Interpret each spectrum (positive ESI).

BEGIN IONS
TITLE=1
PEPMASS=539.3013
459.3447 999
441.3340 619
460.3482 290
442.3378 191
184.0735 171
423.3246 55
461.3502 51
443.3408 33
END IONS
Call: Ion C27H48NaO7S+, likely [M+Na]+ of C27H48O7S; structure open. Class: Steroids and steroid derivatives. Retention time: 6.2 min.
Peak formulas, by exact mass: 459.3447: C27H48NaO4+ loss of SO3; 441.3340: C27H46NaO3+ loss of H2O4S; 184.0735: C9H12O4+•

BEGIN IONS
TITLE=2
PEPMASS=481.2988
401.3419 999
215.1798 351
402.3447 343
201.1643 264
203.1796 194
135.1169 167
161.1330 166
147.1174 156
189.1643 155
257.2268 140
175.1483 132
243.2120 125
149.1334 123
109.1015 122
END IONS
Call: Ion C27H45O5S+, likely [M+H-2H2O]+ of C27H48O7S; structure open. Class: Steroids and steroid derivatives. Retention time: 6.1 min.
Peak formulas, by exact mass: 401.3419: C27H45O2+ loss of SO3; 257.2268: C19H29+; 243.2120: C18H27+; 215.1798: C16H23+; 203.1796: C15H23+; 201.1643: C15H21+; 189.1643: C14H21+; 175.1483: C13H19+; 161.1330: C12H17+; 149.1334: C11H17+; 147.1174: C11H15+; 135.1169: C10H15+; 109.1015: C8H13+

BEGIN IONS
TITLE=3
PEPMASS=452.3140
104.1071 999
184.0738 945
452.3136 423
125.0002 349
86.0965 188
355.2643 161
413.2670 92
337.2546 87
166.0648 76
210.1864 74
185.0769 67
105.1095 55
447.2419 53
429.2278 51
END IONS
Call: A weak lead: LPC O-14:1, C22H46NO6P, [M+H]+. Retention time: 6.1 min.
Peak formulas, by exact mass: 452.3136: precursor; 210.1864: C13H24NO+; 184.0738: C5H15NO4P+; 125.0002: C2H6O4P+; 104.1071: C5H14NO+; 86.0965: C5H12N+

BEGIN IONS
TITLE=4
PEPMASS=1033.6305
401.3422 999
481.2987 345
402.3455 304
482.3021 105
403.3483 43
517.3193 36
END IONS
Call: Best ion formula, uncertain: C54H97O14S2+. Class: Steroids and steroid derivatives. Retention time: 6.2 min.
Peak formulas, by exact mass: 401.3422: C27H45O2+

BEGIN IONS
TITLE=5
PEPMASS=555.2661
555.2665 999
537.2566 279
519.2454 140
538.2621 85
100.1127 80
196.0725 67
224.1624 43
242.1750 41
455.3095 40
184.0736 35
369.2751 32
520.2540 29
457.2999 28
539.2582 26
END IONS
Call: Losses from the precursor: H2O to 537.2566, 2 H2O to 519.2454. Low-mass fragments fit 100.1127 C6H14N+. Retention time: 6.2 min.

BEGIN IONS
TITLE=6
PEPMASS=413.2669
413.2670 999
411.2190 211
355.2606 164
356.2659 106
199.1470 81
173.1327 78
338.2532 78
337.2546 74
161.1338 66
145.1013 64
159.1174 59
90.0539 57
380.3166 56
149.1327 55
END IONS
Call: The ion is C24H38NaO4+. Class: Steroids and steroid derivatives. Retention time: 6.1 min.
Peak formulas, by exact mass: 413.2670: precursor; 355.2606: C22H36NaO2+ loss of C2H2O2; 337.2546: C24H33O+ loss of H5NaO3; 173.1327: C13H17+; 161.1338: C12H17+; 159.1174: C12H15+; 149.1327: C11H17+; 145.1013: C11H13+

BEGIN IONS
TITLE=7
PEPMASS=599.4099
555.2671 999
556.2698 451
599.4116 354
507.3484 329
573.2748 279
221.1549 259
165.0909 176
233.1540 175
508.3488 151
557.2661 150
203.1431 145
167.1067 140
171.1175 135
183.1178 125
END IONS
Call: Best ion formula, uncertain: C40H55O4+. A better scan would help confirm this. Retention time: 6.2 min.

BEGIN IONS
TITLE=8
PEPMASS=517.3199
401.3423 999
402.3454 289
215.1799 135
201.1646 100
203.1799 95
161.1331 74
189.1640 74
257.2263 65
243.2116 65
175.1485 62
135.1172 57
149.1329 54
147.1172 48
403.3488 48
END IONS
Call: Ion C27H49O7S+, likely [M+H]+ of C27H48O7S; structure open. Retention time: 6.2 min.

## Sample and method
Species: Kyphosus
MS platform: maXis
Study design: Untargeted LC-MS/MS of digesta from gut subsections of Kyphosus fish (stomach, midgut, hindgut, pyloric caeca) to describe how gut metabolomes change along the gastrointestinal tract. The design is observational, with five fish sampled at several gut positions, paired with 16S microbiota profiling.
Extract: 50% MeOH/H2O
Gut section: midgut 3
Method: polar C18, ESI positive, DDA, maXis HD
Material: gut digesta
Project: Fishgut Samples from Kona June 2019
Tags: fish, gut, GI tract, pyloric caecum, stomach
Repository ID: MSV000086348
